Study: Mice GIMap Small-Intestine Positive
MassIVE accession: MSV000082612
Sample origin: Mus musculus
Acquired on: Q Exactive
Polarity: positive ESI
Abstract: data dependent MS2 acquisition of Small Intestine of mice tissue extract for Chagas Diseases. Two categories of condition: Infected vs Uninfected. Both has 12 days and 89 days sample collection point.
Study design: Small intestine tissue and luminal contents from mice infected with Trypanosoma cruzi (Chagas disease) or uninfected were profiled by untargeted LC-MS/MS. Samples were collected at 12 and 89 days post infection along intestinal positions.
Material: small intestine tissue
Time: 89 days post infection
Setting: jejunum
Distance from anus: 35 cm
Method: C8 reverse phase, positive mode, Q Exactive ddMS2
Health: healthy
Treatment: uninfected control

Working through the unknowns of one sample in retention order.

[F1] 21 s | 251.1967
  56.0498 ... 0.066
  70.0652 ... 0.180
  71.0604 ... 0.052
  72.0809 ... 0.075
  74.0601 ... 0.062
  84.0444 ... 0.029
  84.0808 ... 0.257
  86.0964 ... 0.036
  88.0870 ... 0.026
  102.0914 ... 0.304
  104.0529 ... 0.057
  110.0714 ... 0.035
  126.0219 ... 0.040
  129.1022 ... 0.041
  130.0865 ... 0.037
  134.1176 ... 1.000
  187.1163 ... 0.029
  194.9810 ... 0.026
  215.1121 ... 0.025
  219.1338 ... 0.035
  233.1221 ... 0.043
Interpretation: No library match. Tentative formulas, best first: C11H27N2O4+ (77% of fragment height). By mass alone: 134.1176 C6H16NO2+, 102.0914 C5H12NO+, 74.0601 C3H8NO+, 72.0809 C4H10N+.

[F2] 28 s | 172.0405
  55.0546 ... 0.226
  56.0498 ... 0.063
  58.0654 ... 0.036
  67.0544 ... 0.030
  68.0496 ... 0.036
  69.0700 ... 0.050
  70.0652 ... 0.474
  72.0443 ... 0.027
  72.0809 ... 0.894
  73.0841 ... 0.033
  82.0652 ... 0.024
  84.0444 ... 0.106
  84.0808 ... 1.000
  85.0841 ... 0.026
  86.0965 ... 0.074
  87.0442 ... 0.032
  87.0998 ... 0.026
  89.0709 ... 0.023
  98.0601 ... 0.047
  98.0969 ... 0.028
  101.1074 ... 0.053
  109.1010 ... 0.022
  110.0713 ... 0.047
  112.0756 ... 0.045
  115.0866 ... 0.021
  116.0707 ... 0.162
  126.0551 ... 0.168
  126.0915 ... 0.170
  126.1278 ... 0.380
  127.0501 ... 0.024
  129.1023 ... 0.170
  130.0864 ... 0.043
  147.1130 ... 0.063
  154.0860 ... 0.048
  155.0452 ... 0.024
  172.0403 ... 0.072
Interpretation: Tentatively Methionine, CSCCC(N)C(=O)O (C5H11NO2S, [M+Na]+). Estimated probability 0.67.
Possible structures for C5H11NO2S [M+Na]+ (probability): Methionine, CSCCC(N)C(=O)O, p=0.67 | not listed, p=0.33
Peak assignments: m/z 172.0403 C5H11NNaO2S+ precursor | m/z 116.0707 C5H10NO2+ (loss of HNaS) | m/z 98.0601 C5H8NO+ (loss of H3NaOS) | m/z 84.0808 C5H10N+ (loss of HNaO2S) | m/z 84.0444 C4H6NO+ (loss of CH5NaOS) | m/z 72.0809 C4H10N+ (loss of CHNaO2S) | m/z 70.0652 C4H8N+ | m/z 69.0700 C5H9+ | m/z 56.0498 C3H6N+ | m/z 55.0546 C4H7+

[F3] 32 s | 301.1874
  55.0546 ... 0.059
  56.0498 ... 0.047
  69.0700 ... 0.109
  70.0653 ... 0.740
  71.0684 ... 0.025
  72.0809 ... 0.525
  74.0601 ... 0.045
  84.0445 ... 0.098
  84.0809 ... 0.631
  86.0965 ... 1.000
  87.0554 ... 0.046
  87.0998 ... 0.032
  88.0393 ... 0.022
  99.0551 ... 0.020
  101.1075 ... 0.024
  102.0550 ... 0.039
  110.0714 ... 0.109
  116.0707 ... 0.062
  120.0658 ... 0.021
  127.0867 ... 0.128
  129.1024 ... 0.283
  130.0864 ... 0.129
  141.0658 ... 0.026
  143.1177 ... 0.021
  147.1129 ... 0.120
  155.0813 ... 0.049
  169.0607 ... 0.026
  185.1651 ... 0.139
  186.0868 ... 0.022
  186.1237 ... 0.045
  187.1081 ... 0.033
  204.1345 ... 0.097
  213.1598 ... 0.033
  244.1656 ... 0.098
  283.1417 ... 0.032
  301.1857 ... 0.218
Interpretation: Best ion formula, uncertain: C13H25N4O4+. Another ion of the same compound would help confirm this. Estimated probability 0.80.
Peak assignments: m/z 301.1857 C13H25N4O4+ precursor | m/z 244.1656 C11H22N3O3+ (loss of C2H3NO) | m/z 204.1345 C8H18N3O3+ (loss of C5H7NO) | m/z 186.1237 C8H16N3O2+ | m/z 185.1651 C10H21N2O+ | m/z 155.0813 C7H11N2O2+ | m/z 147.1129 C6H15N2O2+ | m/z 130.0864 C6H12NO2+ | m/z 129.1024 C6H13N2O+ | m/z 127.0867 C6H11N2O+ | m/z 116.0707 C5H10NO2+ | m/z 110.0714 C5H8N3+ | m/z 87.0554 C3H7N2O+ | m/z 86.0965 C5H12N+ | m/z 84.0809 C5H10N+ | m/z 84.0445 C4H6NO+ | m/z 74.0601 C3H8NO+ | m/z 72.0809 C4H10N+ | m/z 70.0653 C4H8N+ | m/z 69.0700 C5H9+ | m/z 56.0498 C3H6N+ | m/z 55.0546 C4H7+

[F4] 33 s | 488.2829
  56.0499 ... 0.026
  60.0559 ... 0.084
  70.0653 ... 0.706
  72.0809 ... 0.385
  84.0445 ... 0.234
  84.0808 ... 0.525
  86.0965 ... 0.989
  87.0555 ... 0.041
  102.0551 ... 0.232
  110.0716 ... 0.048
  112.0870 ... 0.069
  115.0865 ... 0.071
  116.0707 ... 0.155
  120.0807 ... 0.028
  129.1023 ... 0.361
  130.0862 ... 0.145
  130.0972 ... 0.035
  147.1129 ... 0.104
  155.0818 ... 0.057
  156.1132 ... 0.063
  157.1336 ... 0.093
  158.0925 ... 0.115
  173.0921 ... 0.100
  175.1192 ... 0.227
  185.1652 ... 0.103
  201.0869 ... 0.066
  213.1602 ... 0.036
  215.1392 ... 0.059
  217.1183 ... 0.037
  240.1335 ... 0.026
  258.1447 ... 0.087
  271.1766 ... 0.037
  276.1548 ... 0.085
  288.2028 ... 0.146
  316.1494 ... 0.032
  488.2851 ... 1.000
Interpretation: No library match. No formula scored well. By mass alone: 173.0921 C7H13N2O3+, 158.0925 C6H12N3O2+, 157.1336 C8H17N2O+, 156.1132 C7H14N3O+, 155.0818 C7H11N2O2+, 147.1129 C6H15N2O2+, 130.0862 C6H12NO2+, 129.1023 C6H13N2O+, 116.0707 C5H10NO2+, 115.0865 C5H11N2O+, 112.0870 C5H10N3+, 102.0551 C4H8NO2+, 86.0965 C5H12N+, 84.0808 C5H10N+, 84.0445 C4H6NO+, 72.0809 C4H10N+, 70.0653 C4H8N+. Possible markers: 86.0965 (leucine or isoleucine immonium), 84.0808 (lysine or pipecolate immonium), 84.0445 (glutamate or glutamine fragment).

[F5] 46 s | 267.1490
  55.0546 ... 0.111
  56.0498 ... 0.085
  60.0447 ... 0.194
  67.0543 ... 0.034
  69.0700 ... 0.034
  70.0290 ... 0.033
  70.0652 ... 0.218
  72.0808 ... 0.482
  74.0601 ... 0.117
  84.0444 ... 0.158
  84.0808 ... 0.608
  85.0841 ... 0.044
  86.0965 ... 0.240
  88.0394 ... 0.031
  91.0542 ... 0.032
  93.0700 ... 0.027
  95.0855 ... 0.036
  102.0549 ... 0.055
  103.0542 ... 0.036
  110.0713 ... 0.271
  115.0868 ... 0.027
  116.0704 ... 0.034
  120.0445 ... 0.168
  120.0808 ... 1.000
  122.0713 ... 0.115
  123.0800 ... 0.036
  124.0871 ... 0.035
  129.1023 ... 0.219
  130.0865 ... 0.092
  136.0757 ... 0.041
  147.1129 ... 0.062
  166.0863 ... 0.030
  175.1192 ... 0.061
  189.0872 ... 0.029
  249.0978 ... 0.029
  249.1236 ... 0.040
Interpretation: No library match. Tentative formulas, best first: C17H19N2O+ (75% of fragment height); C9H23N4O3S+ (98% of fragment height). If right, neutral C17H18N2O, [M+H]+. Assuming C17H19N2O+: fragment formulas: 136.0757 C8H10NO+, 129.1023 C6H13N2O+, 120.0808 C8H10N+, 120.0445 C7H6NO+, 86.0965 C5H12N+, 84.0808 C5H10N+, 84.0444 C4H6NO+, 74.0601 C3H8NO+, 72.0808 C4H10N+, 70.0652 C4H8N+, 60.0447 C2H6NO+, 56.0498 C3H6N+, 55.0546 C4H7+.

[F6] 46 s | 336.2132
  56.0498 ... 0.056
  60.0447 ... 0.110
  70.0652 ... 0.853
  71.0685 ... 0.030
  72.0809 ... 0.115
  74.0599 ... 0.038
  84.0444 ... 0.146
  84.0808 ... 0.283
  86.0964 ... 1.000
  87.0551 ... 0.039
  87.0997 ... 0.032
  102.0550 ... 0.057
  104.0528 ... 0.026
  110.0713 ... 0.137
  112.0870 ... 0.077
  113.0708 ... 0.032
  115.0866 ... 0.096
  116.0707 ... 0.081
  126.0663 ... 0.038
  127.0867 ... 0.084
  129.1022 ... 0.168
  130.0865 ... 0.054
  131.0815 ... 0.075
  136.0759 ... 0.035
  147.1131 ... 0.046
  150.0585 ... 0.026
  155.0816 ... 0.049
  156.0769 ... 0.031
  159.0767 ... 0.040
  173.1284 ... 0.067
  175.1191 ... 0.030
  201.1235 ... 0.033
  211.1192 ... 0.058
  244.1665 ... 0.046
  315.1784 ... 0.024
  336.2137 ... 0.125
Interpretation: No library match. Tentative formulas, best first: C14H30N3O6+ (97% of fragment height). By mass alone: 173.1284 C8H17N2O2+, 131.0815 C5H11N2O2+, 130.0865 C6H12NO2+, 129.1022 C6H13N2O+, 127.0867 C6H11N2O+, 116.0707 C5H10NO2+, 115.0866 C5H11N2O+, 112.0870 C5H10N3+, 110.0713 C5H8N3+, 102.0550 C4H8NO2+, 86.0964 C5H12N+, 84.0808 C5H10N+, 84.0444 C4H6NO+, 72.0809 C4H10N+, 70.0652 C4H8N+, 60.0447 C2H6NO+, 56.0498 C3H6N+. Possible markers: 86.0964 (leucine or isoleucine immonium), 84.0808 (lysine or pipecolate immonium), 70.0652 (proline immonium).

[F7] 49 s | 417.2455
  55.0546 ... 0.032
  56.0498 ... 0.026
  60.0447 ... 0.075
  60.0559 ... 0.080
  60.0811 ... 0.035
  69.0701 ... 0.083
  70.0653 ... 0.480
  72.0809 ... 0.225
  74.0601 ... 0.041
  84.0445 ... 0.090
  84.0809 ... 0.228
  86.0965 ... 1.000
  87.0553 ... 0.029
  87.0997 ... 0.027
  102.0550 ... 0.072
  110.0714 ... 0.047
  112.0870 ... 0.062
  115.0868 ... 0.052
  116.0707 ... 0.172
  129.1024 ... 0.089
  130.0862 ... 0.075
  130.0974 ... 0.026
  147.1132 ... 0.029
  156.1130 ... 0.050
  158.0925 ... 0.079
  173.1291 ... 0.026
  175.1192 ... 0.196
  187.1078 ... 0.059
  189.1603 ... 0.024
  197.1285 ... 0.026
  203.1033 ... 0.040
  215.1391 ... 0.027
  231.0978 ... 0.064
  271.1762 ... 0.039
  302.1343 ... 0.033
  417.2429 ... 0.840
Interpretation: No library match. Tentative formulas, best first: C17H33N6O6+ (100% of fragment height). By mass alone: 158.0925 C6H12N3O2+, 156.1130 C7H14N3O+, 130.0862 C6H12NO2+, 129.1024 C6H13N2O+, 116.0707 C5H10NO2+, 115.0868 C5H11N2O+, 112.0870 C5H10N3+, 102.0550 C4H8NO2+, 86.0965 C5H12N+, 84.0809 C5H10N+, 84.0445 C4H6NO+, 72.0809 C4H10N+, 70.0653 C4H8N+, 69.0701 C5H9+, 60.0447 C2H6NO+. Possible markers: 86.0965 (leucine or isoleucine immonium), 84.0809 (lysine or pipecolate immonium), 70.0653 (proline immonium).

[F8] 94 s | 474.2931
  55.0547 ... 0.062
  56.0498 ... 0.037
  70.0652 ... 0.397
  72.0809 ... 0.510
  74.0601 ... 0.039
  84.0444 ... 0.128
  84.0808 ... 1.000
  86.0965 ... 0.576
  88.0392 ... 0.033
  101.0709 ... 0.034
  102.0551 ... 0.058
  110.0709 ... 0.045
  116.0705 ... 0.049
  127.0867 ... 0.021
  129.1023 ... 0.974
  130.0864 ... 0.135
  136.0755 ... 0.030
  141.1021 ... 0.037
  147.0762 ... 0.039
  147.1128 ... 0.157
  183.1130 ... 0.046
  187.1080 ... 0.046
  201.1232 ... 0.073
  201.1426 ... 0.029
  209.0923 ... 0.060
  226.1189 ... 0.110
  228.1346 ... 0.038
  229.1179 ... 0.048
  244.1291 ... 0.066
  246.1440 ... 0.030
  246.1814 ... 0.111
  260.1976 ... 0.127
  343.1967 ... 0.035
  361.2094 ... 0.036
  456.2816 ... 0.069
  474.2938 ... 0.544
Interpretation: Ion C21H40N5O7+, likely [M+H]+ of C21H39N5O7; structure open. Estimated probability 0.88.
Possible structures for C21H39N5O7 [M+H]+ (probability): CC(C)CC(N)C(=O)NC(CC(=O)O)C(=O)NC(CCCCN)C(=O)NC(C(=O)O)C(C)C (in silico), p=0.05 | CC(C)CC(N)C(=O)NC(CC(=O)O)C(=O)NC(C(=O)NC(CCCCN)C(=O)O)C(C)C (in silico), p=0.05 | not listed, p=0.90
Peak assignments: m/z 474.2938 C21H40N5O7+ precursor | m/z 456.2816 C21H38N5O6+ (loss of H2O) | m/z 260.1976 C12H26N3O3+ | m/z 246.1814 C11H24N3O3+ | m/z 244.1291 C10H18N3O4+ | m/z 229.1179 C10H17N2O4+ | m/z 226.1189 C10H16N3O3+ | m/z 209.0923 C10H13N2O3+ | m/z 201.1232 C9H17N2O3+ | m/z 187.1080 C8H15N2O3+ | m/z 183.1130 C9H15N2O2+ | m/z 147.1128 C6H15N2O2+ | m/z 130.0864 C6H12NO2+ | m/z 129.1023 C6H13N2O+ | m/z 116.0705 C5H10NO2+ | m/z 110.0709 C5H8N3+ | m/z 102.0551 C4H8NO2+ | m/z 86.0965 C5H12N+ | m/z 84.0808 C5H10N+ | m/z 84.0444 C4H6NO+ | m/z 72.0809 C4H10N+ | m/z 70.0652 C4H8N+ | m/z 55.0547 C4H7+

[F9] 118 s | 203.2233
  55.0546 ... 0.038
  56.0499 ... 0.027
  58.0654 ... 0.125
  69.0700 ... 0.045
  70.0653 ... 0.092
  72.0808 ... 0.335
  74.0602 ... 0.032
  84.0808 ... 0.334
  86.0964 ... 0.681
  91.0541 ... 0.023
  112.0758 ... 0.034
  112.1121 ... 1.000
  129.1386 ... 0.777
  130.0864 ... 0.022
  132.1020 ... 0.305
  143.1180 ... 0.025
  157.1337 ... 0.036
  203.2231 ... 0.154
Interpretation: Ion formula C10H27N4+; adduct and structure open. Estimated probability 1.00.
Peak assignments: m/z 203.2231 C10H27N4+ precursor | m/z 129.1386 C7H17N2+ (loss of C3H10N2) | m/z 86.0964 C5H12N+ | m/z 84.0808 C5H10N+ | m/z 72.0808 C4H10N+ | m/z 70.0653 C4H8N+ | m/z 69.0700 C5H9+ | m/z 58.0654 C3H8N+

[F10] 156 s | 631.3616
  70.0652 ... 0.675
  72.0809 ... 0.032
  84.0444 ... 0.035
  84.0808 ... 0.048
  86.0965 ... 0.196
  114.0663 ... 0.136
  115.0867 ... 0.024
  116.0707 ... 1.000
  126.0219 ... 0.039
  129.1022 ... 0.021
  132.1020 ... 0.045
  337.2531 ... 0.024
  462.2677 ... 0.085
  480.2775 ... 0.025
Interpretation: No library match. No formula scored well. By mass alone: 116.0707 C5H10NO2+, 114.0663 C4H8N3O+, 86.0965 C5H12N+, 70.0652 C4H8N+. Possible markers: 86.0965 (leucine or isoleucine immonium), 70.0652 (proline immonium).

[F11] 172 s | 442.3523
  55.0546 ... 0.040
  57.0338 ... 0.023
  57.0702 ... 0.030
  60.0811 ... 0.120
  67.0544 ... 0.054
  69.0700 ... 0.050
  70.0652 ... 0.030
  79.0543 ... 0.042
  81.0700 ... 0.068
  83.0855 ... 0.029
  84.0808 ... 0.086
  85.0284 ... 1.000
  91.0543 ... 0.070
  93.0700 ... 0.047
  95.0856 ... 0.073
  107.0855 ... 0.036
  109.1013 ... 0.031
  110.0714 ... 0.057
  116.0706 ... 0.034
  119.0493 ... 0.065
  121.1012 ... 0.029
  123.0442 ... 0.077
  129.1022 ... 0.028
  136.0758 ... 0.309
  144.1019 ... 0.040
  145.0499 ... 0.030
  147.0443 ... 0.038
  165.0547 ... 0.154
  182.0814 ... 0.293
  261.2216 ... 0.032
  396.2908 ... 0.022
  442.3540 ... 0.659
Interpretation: Probably CAR 18:1;O, C25H47NO5, as [M+H]+. Estimated probability 0.87.
Peak assignments: m/z 442.3540 C25H48NO5+ precursor | m/z 182.0814 C9H12NO3+ | m/z 165.0547 C9H9O3+ | m/z 144.1019 C7H14NO2+ | m/z 136.0758 C8H10NO+ | m/z 123.0442 C7H7O2+ | m/z 119.0493 C8H7O+ | m/z 95.0856 C7H11+ | m/z 93.0700 C7H9+ | m/z 91.0543 C7H7+ | m/z 85.0284 C4H5O2+ | m/z 84.0808 C5H10N+ | m/z 81.0700 C6H9+ | m/z 79.0543 C6H7+ | m/z 69.0700 C5H9+ | m/z 67.0544 C5H7+ | m/z 60.0811 C3H10N+

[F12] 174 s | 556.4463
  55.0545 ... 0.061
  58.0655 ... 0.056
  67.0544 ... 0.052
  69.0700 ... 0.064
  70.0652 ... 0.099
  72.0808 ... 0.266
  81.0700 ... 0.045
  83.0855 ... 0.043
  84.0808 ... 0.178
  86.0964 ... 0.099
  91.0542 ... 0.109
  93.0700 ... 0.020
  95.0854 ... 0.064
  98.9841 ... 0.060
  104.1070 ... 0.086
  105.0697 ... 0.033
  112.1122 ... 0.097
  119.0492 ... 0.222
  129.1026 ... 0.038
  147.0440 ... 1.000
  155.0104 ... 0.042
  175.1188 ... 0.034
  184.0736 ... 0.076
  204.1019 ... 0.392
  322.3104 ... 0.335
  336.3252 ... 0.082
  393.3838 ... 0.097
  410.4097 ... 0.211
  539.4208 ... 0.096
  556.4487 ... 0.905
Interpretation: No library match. No formula scored well. By mass alone: 112.1122 C7H14N+, 104.1070 C5H14NO+, 95.0854 C7H11+, 91.0542 C7H7+, 86.0964 C5H12N+, 84.0808 C5H10N+, 72.0808 C4H10N+, 70.0652 C4H8N+, 69.0700 C5H9+, 67.0544 C5H7+, 58.0655 C3H8N+, 55.0545 C4H7+. Possible markers: 84.0808 (lysine or pipecolate immonium).

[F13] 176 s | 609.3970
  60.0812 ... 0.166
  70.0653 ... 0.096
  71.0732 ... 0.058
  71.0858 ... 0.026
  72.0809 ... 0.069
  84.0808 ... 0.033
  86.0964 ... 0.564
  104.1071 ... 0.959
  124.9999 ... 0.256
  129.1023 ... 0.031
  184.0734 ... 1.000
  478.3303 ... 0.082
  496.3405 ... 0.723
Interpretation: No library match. No formula scored well. By mass alone: 104.1071 C5H14NO+, 86.0964 C5H12N+, 72.0809 C4H10N+, 70.0653 C4H8N+, 60.0812 C3H10N+. Possible markers: 104.1071 (choline).

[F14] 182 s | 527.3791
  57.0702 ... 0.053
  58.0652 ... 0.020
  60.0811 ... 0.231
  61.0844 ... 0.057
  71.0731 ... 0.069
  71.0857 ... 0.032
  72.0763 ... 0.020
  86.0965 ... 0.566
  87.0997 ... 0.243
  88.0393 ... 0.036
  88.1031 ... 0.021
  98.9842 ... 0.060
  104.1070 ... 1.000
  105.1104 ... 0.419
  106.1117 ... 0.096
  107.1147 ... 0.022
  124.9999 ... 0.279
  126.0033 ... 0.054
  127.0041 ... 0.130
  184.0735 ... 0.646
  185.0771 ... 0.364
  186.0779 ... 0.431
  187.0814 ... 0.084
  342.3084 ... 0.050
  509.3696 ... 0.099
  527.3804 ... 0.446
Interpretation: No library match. No formula scored well. By mass alone: 104.1070 C5H14NO+, 86.0965 C5H12N+, 60.0811 C3H10N+, 57.0702 C4H9+. Possible markers: 104.1070 (choline).

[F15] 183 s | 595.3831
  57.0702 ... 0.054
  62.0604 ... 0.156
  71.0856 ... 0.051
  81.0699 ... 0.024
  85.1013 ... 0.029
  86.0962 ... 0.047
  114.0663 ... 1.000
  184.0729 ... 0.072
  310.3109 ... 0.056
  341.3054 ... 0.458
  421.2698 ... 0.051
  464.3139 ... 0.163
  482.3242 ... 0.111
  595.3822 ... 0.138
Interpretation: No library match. No formula scored well. By mass alone: 114.0663 C4H8N3O+, 71.0856 C5H11+, 62.0604 C2H8NO+, 57.0702 C4H9+.
